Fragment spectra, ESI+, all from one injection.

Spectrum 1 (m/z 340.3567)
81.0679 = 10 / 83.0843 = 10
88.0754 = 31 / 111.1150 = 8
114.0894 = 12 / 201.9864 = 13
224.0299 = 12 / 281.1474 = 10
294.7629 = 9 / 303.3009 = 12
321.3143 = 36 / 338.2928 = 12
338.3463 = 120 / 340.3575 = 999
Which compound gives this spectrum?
The ion is C22H46NO+. A better scan would help confirm this. RT 8.6 min.

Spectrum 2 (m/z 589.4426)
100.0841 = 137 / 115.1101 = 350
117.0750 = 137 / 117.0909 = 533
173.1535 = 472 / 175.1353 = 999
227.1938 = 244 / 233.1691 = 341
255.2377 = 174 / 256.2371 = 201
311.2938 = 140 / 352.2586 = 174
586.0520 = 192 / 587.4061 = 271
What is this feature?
Ion formula probably C36H61O6+. A better scan would help confirm this. RT 8.6 min.

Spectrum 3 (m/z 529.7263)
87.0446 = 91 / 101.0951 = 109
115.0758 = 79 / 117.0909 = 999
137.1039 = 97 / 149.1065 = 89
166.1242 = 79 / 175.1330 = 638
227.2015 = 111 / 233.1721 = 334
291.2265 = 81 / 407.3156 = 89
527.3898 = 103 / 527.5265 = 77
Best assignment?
Small ions: 149.1065 C9H13N2+, 115.0758 C6H11O2+, 87.0446 C4H7O2+. RT 8.6 min.

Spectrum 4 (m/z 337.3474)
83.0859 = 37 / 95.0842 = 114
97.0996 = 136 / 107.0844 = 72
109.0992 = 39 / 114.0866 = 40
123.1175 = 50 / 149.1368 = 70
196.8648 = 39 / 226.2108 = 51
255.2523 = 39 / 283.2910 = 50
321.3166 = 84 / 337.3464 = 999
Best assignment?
The ion is C23H45O+. A better scan would help confirm this. RT 8.6 min.

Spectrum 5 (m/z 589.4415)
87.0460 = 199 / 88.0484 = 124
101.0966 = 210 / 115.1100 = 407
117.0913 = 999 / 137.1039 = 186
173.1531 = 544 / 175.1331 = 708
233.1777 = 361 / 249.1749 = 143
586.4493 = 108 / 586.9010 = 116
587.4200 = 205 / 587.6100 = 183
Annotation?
Small ions: 117.0913 C6H13O2+, 101.0966 C6H13O+. RT 8.7 min.

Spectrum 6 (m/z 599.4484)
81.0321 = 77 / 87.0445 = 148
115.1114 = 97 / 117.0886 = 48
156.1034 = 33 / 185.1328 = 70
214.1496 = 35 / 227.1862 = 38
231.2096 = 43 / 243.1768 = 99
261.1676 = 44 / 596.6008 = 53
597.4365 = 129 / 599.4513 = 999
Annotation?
Ion formula probably C32H64NaO8+. A better scan would help confirm this. RT 8.7 min.

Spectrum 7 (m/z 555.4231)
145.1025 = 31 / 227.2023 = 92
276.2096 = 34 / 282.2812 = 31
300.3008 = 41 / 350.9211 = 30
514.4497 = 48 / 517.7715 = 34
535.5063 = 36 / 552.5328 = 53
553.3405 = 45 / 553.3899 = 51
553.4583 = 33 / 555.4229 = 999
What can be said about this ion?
The ion is C30H60NaO7+. A better scan would help confirm this. RT 8.7 min.

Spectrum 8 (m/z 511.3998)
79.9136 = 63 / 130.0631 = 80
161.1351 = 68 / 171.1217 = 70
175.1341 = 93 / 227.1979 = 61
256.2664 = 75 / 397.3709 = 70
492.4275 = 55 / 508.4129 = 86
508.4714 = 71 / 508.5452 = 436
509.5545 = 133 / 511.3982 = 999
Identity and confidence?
Ion formula probably C28H56NaO6+. A better scan would help confirm this. RT 8.7 min.

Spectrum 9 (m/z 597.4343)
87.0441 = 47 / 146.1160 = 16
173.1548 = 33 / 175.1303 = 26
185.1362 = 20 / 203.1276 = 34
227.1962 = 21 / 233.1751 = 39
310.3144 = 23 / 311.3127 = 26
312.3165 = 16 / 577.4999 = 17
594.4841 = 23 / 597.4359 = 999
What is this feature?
Ion formula probably C32H62NaO8+. Another ion of the same compound would help confirm this. RT 8.7 min.

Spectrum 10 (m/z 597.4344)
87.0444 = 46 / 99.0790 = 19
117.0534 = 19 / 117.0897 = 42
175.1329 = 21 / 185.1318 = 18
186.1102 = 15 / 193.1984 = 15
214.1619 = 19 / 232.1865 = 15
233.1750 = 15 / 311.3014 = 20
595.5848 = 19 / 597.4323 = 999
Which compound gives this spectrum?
Ion formula probably C32H62NaO8+. Another ion of the same compound would help confirm this. RT 8.7 min.

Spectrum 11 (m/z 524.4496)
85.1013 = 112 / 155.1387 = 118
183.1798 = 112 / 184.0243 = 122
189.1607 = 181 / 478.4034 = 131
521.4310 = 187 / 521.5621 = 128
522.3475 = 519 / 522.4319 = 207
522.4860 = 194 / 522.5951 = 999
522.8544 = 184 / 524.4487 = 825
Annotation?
Small ions: 85.1013 C6H13+. RT 8.7 min.

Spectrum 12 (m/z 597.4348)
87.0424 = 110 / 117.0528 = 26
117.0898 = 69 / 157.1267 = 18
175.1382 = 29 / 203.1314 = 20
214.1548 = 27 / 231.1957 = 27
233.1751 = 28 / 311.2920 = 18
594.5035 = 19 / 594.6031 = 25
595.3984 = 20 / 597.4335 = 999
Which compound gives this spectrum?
Ion formula probably C32H62NaO8+. Another ion of the same compound would help confirm this. RT 8.7 min.

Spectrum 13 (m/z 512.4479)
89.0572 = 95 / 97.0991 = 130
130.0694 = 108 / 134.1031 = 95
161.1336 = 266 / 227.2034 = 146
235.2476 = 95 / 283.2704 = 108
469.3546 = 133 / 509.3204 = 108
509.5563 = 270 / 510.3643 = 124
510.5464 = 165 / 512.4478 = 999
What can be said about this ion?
No annotation. RT 8.7 min.

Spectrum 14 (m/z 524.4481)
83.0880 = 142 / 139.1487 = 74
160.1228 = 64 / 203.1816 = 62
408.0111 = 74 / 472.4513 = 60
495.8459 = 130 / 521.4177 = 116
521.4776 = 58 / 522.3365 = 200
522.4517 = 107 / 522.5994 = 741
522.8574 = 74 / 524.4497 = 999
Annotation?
Small ions: 139.1487 C10H19+. RT 8.7 min.

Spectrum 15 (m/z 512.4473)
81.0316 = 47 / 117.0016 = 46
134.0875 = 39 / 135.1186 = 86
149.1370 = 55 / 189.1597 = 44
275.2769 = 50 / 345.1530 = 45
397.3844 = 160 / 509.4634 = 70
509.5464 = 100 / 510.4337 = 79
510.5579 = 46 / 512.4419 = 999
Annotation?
Ion formula probably C34H58NO2+. RT 8.8 min.

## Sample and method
Species: Homo sapiens
Instrument: maXis
Study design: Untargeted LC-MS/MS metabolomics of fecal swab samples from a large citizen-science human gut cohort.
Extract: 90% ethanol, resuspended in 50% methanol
Material: feces
Clinical group: healthy
Data set: AmericanGut3K dataset
Keywords: Fecal
